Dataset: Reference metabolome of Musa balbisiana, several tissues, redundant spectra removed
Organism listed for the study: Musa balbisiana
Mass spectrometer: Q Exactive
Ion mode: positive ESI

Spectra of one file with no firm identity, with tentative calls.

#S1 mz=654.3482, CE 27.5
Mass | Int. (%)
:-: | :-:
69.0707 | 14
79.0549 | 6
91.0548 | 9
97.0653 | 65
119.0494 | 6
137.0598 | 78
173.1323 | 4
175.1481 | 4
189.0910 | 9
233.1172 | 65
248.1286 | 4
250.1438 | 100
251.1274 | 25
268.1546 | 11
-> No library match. Ranked ion formulas (unconfirmed): C33H52NO12+ (88% of fragment height). If right, neutral C33H48O12, [M+NH4]+. If C33H52NO12+: main product ions: 268.1546 C14H22NO4+, 250.1438 C14H20NO3+, 233.1172 C14H17O3+, 189.0910 C12H13O2+, 175.1481 C13H19+, 137.0598 C8H9O2+, 119.0494 C8H7O+, 97.0653 C6H9O+, 91.0548 C7H7+, 79.0549 C6H7+, 69.0707 C5H9+.

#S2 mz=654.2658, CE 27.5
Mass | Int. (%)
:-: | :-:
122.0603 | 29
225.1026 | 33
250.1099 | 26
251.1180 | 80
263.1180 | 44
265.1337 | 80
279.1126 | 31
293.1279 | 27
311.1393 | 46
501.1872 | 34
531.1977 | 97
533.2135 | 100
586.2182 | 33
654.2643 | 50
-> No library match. Ranked ion formulas (unconfirmed): C33H40N3O11+ (96% of fragment height). Low-mass fragments fit 122.0603 C7H8NO+.

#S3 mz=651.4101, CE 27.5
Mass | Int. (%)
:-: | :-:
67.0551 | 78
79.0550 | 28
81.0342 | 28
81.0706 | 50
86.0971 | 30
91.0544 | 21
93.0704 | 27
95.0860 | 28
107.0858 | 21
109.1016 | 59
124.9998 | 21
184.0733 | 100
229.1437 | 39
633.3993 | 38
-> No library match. No confident formula. Mass differences fit H2O to 633.3993. Low-mass fragments fit 109.1016 C8H13+, 107.0858 C8H11+, 95.0860 C7H11+, 93.0704 C7H9+, 91.0544 C7H7+, 86.0971 C5H12N+, 81.0706 C6H9+, 81.0342 C5H5O+, 79.0550 C6H7+. Possible markers: 91.0544 (benzyl or tropylium).

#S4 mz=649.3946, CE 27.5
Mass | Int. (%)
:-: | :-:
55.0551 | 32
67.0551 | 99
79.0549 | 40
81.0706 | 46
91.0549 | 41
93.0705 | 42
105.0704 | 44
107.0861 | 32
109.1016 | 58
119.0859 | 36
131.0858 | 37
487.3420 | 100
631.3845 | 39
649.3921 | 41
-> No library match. No confident formula. Mass differences fit H2O to 631.3845, C6H10O5 to 487.3420. Low-mass fragments fit 131.0858 C10H11+, 119.0859 C9H11+, 109.1016 C8H13+, 107.0861 C8H11+, 105.0704 C8H9+, 93.0705 C7H9+, 91.0549 C7H7+, 81.0706 C6H9+, 79.0549 C6H7+. Possible markers: 91.0549 (benzyl or tropylium).

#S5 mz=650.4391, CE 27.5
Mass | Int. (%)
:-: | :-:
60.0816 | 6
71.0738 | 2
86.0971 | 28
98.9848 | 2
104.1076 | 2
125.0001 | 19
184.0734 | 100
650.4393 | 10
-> Likely the lipid PC 25:1;O (C33H65NO9P, [M]+).
Peaks: 60.0816 C3H10N+; 86.0971 C5H12N+; 125.0001 C2H6O4P+; 184.0734 C5H15NO4P+; 650.4393 precursor

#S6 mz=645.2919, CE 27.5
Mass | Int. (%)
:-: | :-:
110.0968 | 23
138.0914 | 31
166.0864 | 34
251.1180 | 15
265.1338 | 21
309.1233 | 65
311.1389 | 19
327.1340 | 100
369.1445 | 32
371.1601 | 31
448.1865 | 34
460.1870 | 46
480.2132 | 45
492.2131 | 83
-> Tentatively C=CC1=C(C)C(CC2=NC(=C3c4[nH]c(Cc5[nH]c(C=O)c(C)c5CCO)c(C)c4C(=O)C3C(=O)OC)C(CCC(=O)O)C2C)NC1=O or a related isomer (C35H40N4O8, [M+H]+). Likely class: Tetrapyrroles and derivatives.
Peaks: 110.0968 C7H12N+; 138.0914 C8H12NO+; 166.0864 C9H12NO2+; 251.1180 C16H15N2O+; 265.1338 C17H17N2O+; 309.1233 C18H17N2O3+; 311.1389 C18H19N2O3+; 327.1340 C18H19N2O4+; 369.1445 C20H21N2O5+; 371.1601 C20H23N2O5+; 448.1865 C25H26N3O5+; 460.1870 C26H26N3O5+; 480.2132 C26H30N3O6+; 492.2131 C27H30N3O6+
Candidates for C35H40N4O8 [M+H]+, with the chance of each: C=CC1=C(C)C(CC2=NC(=C3c4[nH]c(Cc5[nH]c(C=O)c(C)c5CCO)c(C)c4C(=O)C3C(=O)OC)C(CCC(=O)O)C2C)NC1=O, p=17%; not listed, p=83%

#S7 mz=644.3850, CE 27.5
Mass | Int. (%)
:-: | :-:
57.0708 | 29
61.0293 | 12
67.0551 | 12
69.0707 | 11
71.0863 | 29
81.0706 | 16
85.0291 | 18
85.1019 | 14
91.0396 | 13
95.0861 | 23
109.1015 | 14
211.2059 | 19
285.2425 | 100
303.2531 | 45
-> Ion formula probably C29H58NO14+.
Peaks: 57.0708 C4H9+; 61.0293 C2H5O2+; 67.0551 C5H7+; 69.0707 C5H9+; 71.0863 C5H11+; 81.0706 C6H9+; 85.0291 C4H5O2+; 85.1019 C6H13+; 91.0396 C3H7O3+; 95.0861 C7H11+; 109.1015 C8H13+; 211.2059 C14H27O+; 285.2425 C17H33O3+; 303.2531 C17H35O4+

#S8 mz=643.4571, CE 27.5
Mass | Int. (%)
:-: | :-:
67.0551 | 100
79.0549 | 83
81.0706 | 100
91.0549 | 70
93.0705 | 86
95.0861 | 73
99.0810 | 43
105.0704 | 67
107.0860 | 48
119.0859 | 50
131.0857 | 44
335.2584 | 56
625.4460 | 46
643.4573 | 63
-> Ion formula probably C39H63O7+.
Peaks: 67.0551 C5H7+; 79.0549 C6H7+; 81.0706 C6H9+; 91.0549 C7H7+; 93.0705 C7H9+; 95.0861 C7H11+; 99.0810 C6H11O+; 105.0704 C8H9+; 107.0860 C8H11+; 119.0859 C9H11+; 131.0857 C10H11+; 335.2584 C21H35O3+; 625.4460 C39H61O6+; 643.4573 precursor

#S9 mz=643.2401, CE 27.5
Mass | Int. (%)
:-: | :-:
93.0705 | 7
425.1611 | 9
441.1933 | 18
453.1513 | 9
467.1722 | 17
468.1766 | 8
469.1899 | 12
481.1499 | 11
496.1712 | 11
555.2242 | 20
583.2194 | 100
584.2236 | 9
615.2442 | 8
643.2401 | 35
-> Ion formula probably C34H35N4O9+.
Peaks: 93.0705 C7H9+; 453.1513 C32H21O3+; 481.1499 C26H25O9+; 496.1712 C25H26N3O8+; 555.2242 C31H31N4O6+; 583.2194 C32H31N4O7+; 615.2442 C33H35N4O8+; 643.2401 precursor

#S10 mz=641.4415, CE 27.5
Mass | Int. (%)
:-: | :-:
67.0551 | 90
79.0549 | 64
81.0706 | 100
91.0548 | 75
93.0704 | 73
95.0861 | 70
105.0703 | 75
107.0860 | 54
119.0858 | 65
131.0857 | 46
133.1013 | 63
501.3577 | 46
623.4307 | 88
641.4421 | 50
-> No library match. No confident formula. Mass differences fit H2O to 623.4307. Low-mass fragments fit 133.1013 C10H13+, 131.0857 C10H11+, 119.0858 C9H11+, 107.0860 C8H11+, 105.0703 C8H9+, 95.0861 C7H11+, 93.0704 C7H9+, 91.0548 C7H7+, 81.0706 C6H9+, 79.0549 C6H7+. Possible markers: 91.0548 (benzyl or tropylium).

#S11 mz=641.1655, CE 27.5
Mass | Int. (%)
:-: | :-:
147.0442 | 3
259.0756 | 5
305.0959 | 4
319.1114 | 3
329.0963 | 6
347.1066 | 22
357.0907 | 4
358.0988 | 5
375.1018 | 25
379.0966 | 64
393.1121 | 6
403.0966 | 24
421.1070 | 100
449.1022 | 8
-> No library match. Ranked ion formulas (unconfirmed): C35H29O12+ (93% of fragment height). If right, neutral C35H28O12, [M+H]+. If C35H29O12+: fragment formulas: 449.1022 C28H17O6+, 421.1070 C27H17O5+, 403.0966 C27H15O4+, 393.1121 C26H17O4+, 379.0966 C25H15O4+, 375.1018 C26H15O3+, 347.1066 C25H15O2+, 329.0963 C25H13O+, 259.0756 C18H11O2+.

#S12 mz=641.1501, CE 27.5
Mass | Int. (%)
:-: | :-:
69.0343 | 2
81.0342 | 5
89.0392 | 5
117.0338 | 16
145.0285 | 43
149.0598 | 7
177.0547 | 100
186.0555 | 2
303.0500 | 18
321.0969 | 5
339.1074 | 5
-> Tentatively Quercetin-3-O-(6"-feruloyl)-.beta.-galactopyranoside, COc1cc(C=CC(=O)OCC2OC(Oc3c(-c4ccc(O)c(O)c4)oc4cc(O)cc(O)c4c3=O)C(O)C(O)C2O)ccc1O or a related isomer (C31H28O15, [M+H]+).
Peaks: 81.0342 C5H5O+; 89.0392 C7H5+; 117.0338 C8H5O+; 145.0285 C9H5O2+; 149.0598 C9H9O2+; 177.0547 C10H9O3+; 303.0500 C15H11O7+; 321.0969 C16H17O7+; 339.1074 C16H19O8+
Candidates for C31H28O15 [M+H]+, with the chance of each: Quercetin-3-O-(6"-feruloyl)-.beta.-galactopyranoside, COc1cc(C=CC(=O)OCC2OC(Oc3c(-c4ccc(O)c(O)c4)oc4cc(O)cc(O)c4c3=O)C(O)C(O)C2O)ccc1O, p=15%; not listed, p=85%

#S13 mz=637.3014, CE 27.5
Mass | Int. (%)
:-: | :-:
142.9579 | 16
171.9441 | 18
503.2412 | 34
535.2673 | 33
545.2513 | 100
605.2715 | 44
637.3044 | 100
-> Likely formula C37H40N4O6 ([M+H]+, ion C37H41N4O6+).

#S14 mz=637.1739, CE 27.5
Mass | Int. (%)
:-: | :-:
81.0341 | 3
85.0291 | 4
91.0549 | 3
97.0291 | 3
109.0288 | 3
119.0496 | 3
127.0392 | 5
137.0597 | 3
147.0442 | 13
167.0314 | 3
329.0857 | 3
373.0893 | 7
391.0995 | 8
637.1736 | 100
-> Tentatively CC(=O)OCC1OC(OC2(CO)OC(COC(C)=O)C(O)C2OC(=O)C=Cc2ccc(O)cc2)C(OC(C)=O)C(O)C1O or a related isomer (C27H34O16, [M+Na]+).
Peaks: 81.0341 C5H5O+; 85.0291 C4H5O2+; 91.0549 C7H7+; 97.0291 C5H5O2+; 109.0288 C6H5O2+; 119.0496 C8H7O+; 127.0392 C6H7O3+; 137.0597 C8H9O2+; 147.0442 C9H7O2+; 167.0314 C6H8NaO4+; 329.0857 C12H18NaO9+; 373.0893 C17H18NaO8+; 391.0995 C17H20NaO9+; 637.1736 precursor

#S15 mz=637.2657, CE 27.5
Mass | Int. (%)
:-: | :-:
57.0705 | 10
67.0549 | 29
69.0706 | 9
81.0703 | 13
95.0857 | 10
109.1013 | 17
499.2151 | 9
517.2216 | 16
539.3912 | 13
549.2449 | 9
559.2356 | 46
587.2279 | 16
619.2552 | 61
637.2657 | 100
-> Ion formula probably C36H37N4O7+.
Peaks: 57.0705 C4H9+; 67.0549 C5H7+; 69.0706 C5H9+; 81.0703 C6H9+; 95.0857 C7H11+; 109.1013 C8H13+; 499.2151 C32H27N4O2+; 559.2356 C34H31N4O4+; 619.2552 C36H35N4O6+; 637.2657 precursor
Candidates for C36H36N4O7 [M+H]+, with the chance of each: COCCC1=Cc2nc1ccc1[nH]c(cc1CCOC)c1nc(ccc3[nH]c2cc3CCOC)-c2ccc(C(=O)O)c(C(=O)OC)c2-1, p=11%; not listed, p=89%

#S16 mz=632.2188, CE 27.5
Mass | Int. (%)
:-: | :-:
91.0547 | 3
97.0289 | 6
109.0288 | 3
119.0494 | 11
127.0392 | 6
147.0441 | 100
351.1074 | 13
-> Tentatively CC(=O)OCC1OC(OC2(CO)OC(CO)C(OC(C)=O)C2OC(=O)C=Cc2ccc(O)cc2)C(O)C(O)C1OC(C)=O or a related isomer (C27H34O16, [M+NH4]+).
Peaks: 97.0289 C5H5O2+; 119.0494 C8H7O+; 127.0392 C6H7O3+; 147.0441 C9H7O2+; 351.1074 C17H19O8+
Candidates for C27H34O16 [M+NH4]+, with the chance of each: CC(=O)OCC1OC(OC2(CO)OC(CO)C(OC(C)=O)C2OC(=O)C=Cc2ccc(O)cc2)C(O)C(O)C1OC(C)=O, p=16%; CC(=O)OCC1OC(OC2(CO)OC(CO)C(OC(C)=O)C2OC(=O)C=Cc2ccc(O)cc2)C(OC(C)=O)C(O)C1O, p=12%; CC(=O)OC1C(OC2(CO)OC(CO)C(OC(C)=O)C2OC(=O)C=Cc2ccc(O)cc2)OC(CO)C(O)C1OC(C)=O, p=4%; not listed, p=68%

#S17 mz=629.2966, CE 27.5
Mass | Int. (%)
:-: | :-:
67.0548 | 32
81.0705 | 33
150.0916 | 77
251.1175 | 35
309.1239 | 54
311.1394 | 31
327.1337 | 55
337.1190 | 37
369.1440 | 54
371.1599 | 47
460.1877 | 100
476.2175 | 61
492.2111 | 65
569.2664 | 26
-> Tentatively C=CC1=C(C)C(CC2=NC(=C3c4[nH]c(Cc5[nH]c(C=O)c(C)c5CC)c(C)c4C(=O)C3C(=O)OC)C(CCC(=O)O)C2C)NC1=O (C35H40N4O7, [M+H]+). Likely class: Tetrapyrroles and derivatives.
Peaks: 67.0548 C5H7+; 81.0705 C6H9+; 150.0916 C9H12NO+; 251.1175 C16H15N2O+; 309.1239 C18H17N2O3+; 311.1394 C18H19N2O3+; 327.1337 C18H19N2O4+; 337.1190 C19H17N2O4+; 371.1599 C20H23N2O5+; 460.1877 C26H26N3O5+; 476.2175 C27H30N3O5+; 569.2664 C34H37N2O6+
Candidates for C35H40N4O7 [M+H]+, with the chance of each: C=CC1=C(C)C(CC2=NC(=C3c4[nH]c(Cc5[nH]c(C=O)c(C)c5CC)c(C)c4C(=O)C3C(=O)OC)C(CCC(=O)O)C2C)NC1=O, p=53%; not listed, p=47%

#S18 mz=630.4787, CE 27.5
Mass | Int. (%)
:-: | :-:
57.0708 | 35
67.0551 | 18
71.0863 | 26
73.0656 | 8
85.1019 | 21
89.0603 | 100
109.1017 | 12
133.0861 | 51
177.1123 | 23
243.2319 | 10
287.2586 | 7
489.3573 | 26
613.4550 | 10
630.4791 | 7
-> Tentatively CCCCCCCCCCCOCCOCCOCCOCCOCCOCCOCCOCCOCCOCCO or a related isomer (C31H64O11, [M+NH4]+). Likely class: Organooxygen compounds.
Peaks: 57.0708 C4H9+; 67.0551 C5H7+; 71.0863 C5H11+; 73.0656 C4H9O+; 85.1019 C6H13+; 89.0603 C4H9O2+; 109.1017 C8H13+; 133.0861 C6H13O3+; 177.1123 C8H17O4+; 243.2319 C15H31O2+; 287.2586 C17H35O3+; 613.4550 C31H65O11+; 630.4791 precursor
Candidates for C31H64O11 [M+NH4]+, with the chance of each: CCCCCCCCCCCOCCOCCOCCOCCOCCOCCOCCOCCOCCOCCO, p=57%; not listed, p=43%

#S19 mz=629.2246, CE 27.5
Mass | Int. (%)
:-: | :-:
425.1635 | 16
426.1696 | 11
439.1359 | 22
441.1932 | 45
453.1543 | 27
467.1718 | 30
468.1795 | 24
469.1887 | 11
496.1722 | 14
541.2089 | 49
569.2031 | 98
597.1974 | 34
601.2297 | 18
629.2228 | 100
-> Ion formula probably C33H33N4O9+.
Peaks: 469.1887 C27H25N4O4+; 496.1722 C25H26N3O8+; 541.2089 C30H29N4O6+; 569.2031 C31H29N4O7+; 597.1974 C32H29N4O8+; 601.2297 C32H33N4O8+; 629.2228 precursor

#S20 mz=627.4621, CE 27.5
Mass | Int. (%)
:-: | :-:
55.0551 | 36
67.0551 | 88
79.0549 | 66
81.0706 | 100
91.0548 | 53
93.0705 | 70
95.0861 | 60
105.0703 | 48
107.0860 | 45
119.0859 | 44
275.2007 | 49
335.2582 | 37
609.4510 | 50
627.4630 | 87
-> Ion formula probably C39H63O6+.
Peaks: 55.0551 C4H7+; 67.0551 C5H7+; 79.0549 C6H7+; 81.0706 C6H9+; 91.0548 C7H7+; 93.0705 C7H9+; 95.0861 C7H11+; 105.0703 C8H9+; 107.0860 C8H11+; 119.0859 C9H11+; 275.2007 C18H27O2+; 335.2582 C21H35O3+; 609.4510 C39H61O5+; 627.4630 precursor

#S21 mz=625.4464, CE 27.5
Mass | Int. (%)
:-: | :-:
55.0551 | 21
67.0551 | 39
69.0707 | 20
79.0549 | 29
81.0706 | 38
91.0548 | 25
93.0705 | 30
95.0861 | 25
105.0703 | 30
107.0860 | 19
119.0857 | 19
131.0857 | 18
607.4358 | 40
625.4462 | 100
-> Ion formula probably C39H61O6+.
Peaks: 55.0551 C4H7+; 67.0551 C5H7+; 69.0707 C5H9+; 79.0549 C6H7+; 81.0706 C6H9+; 91.0548 C7H7+; 93.0705 C7H9+; 95.0861 C7H11+; 105.0703 C8H9+; 107.0860 C8H11+; 119.0857 C9H11+; 131.0857 C10H11+; 607.4358 C39H59O5+; 625.4462 precursor

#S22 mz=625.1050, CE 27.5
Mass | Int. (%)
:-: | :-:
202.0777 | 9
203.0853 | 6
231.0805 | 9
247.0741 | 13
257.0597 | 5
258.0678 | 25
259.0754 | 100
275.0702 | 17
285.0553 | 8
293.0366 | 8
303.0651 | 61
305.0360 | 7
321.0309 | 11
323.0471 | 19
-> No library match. Ranked ion formulas (unconfirmed): C37H22O8P+ (95% of fragment height).

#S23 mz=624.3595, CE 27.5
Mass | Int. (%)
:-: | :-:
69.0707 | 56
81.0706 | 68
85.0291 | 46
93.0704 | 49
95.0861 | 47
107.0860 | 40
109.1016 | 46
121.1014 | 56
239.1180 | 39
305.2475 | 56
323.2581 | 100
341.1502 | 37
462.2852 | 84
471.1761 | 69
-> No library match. No confident formula. Low-mass fragments fit 121.1014 C9H13+, 109.1016 C8H13+, 107.0860 C8H11+, 95.0861 C7H11+, 93.0704 C7H9+, 85.0291 C4H5O2+, 81.0706 C6H9+.

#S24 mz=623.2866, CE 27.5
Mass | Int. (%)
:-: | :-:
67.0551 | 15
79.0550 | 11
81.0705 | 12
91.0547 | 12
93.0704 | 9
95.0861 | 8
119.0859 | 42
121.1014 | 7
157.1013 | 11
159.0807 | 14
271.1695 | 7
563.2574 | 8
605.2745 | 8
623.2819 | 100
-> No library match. No confident formula. Low-mass fragments fit 157.1013 C12H13+, 121.1014 C9H13+, 119.0859 C9H11+, 95.0861 C7H11+, 93.0704 C7H9+, 91.0547 C7H7+, 81.0705 C6H9+, 79.0550 C6H7+. Possible markers: 91.0547 (benzyl or tropylium).

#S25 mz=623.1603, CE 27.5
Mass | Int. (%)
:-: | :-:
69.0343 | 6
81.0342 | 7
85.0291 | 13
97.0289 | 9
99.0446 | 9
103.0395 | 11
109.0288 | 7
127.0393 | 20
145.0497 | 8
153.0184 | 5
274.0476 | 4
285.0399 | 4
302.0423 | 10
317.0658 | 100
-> Tentatively COc1cc(-c2oc3cc(O)cc(O)c3c(=O)c2OC2OC(COC(=O)CC(C)(O)CC(=O)O)C(O)C(O)C2O)ccc1O or a related isomer (C28H30O16, [M+H]+).
Peaks: 69.0343 C4H5O+; 81.0342 C5H5O+; 85.0291 C4H5O2+; 97.0289 C5H5O2+; 99.0446 C5H7O2+; 103.0395 C4H7O3+; 109.0288 C6H5O2+; 127.0393 C6H7O3+; 145.0497 C6H9O4+; 153.0184 C7H5O4+; 317.0658 C16H13O7+
Candidates for C28H30O16 [M+H]+, with the chance of each: COc1cc(-c2oc3cc(O)cc(O)c3c(=O)c2OC2OC(COC(=O)CC(C)(O)CC(=O)O)C(O)C(O)C2O)ccc1O, p=19%; not listed, p=81%

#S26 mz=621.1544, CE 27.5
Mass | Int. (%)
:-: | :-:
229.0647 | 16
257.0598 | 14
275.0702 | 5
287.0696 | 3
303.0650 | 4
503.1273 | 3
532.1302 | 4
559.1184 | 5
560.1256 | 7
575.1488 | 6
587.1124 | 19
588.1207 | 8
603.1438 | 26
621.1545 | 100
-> Ion formula probably C39H25O8+.
Peaks: 229.0647 C17H9O+; 275.0702 C18H11O3+; 303.0650 C19H11O4+; 503.1273 C35H19O4+; 532.1302 C36H20O5+•; 559.1184 C37H19O6+; 560.1256 C37H20O6+•; 575.1488 C38H23O6+; 588.1207 C38H20O7+•; 603.1438 C39H23O7+; 621.1545 precursor

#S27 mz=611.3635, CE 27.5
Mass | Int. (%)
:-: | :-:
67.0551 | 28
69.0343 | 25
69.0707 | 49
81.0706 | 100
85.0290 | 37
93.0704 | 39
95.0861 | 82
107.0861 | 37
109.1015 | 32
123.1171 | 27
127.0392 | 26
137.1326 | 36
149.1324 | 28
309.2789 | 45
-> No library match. No confident formula. Low-mass fragments fit 149.1324 C11H17+, 137.1326 C10H17+, 127.0392 C6H7O3+, 123.1171 C9H15+, 109.1015 C8H13+, 107.0861 C8H11+, 95.0861 C7H11+, 93.0704 C7H9+, 85.0290 C4H5O2+, 81.0706 C6H9+.

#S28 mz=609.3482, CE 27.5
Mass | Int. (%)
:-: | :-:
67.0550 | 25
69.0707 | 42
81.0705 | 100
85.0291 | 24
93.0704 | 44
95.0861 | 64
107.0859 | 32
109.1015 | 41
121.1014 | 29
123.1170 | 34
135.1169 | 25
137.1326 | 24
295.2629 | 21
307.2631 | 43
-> Ion formula probably C29H53O13+.
Peaks: 67.0550 C5H7+; 69.0707 C5H9+; 81.0705 C6H9+; 85.0291 C4H5O2+; 93.0704 C7H9+; 95.0861 C7H11+; 107.0859 C8H11+; 109.1015 C8H13+; 121.1014 C9H13+; 123.1170 C9H15+; 135.1169 C10H15+; 137.1326 C10H17+; 295.2629 C19H35O2+; 307.2631 C20H35O2+

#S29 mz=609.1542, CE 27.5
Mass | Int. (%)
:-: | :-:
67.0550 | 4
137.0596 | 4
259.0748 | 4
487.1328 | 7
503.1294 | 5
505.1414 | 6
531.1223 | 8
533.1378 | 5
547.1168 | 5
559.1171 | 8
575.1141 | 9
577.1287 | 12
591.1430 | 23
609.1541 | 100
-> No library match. Ranked ion formulas (unconfirmed): C30H29N2O10S+ (92% of fragment height). Mass differences fit CH4O to 577.1287.
